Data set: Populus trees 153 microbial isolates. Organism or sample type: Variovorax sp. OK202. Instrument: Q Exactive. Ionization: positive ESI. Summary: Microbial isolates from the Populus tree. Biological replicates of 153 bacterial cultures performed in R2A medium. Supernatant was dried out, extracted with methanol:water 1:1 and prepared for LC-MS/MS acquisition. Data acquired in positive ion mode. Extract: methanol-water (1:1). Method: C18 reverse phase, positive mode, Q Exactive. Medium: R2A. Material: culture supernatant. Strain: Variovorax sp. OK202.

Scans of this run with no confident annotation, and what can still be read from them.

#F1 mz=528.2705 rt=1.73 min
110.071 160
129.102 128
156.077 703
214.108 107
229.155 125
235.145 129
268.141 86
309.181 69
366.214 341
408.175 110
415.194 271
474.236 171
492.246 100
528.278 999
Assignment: Small ions: 156.077 C6H10N3O2+, 110.071 C5H8N3+.

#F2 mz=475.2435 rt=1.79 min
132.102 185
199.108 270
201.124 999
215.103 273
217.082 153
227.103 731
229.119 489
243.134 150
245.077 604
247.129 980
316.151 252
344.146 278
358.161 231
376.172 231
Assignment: Small ions: 132.102 C6H14NO2+.

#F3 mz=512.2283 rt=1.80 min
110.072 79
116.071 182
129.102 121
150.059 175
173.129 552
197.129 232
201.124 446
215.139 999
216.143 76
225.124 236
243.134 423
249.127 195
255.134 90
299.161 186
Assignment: Likely formula C20H37N3O10S ([M+H]+, ion C20H38N3O10S+). (p = 0.87).
Fragment ions: 299.161: C14H23N2O5+; 255.134: C12H19N2O4+; 243.134: C11H19N2O4+; 225.124: C11H17N2O3+; 215.139: C10H19N2O3+; 201.124: C9H17N2O3+; 197.129: C10H17N2O2+; 173.129: C8H17N2O2+; 150.059: C5H12NO2S+; 116.071: C5H10NO2+; 110.072: C5H8N3+
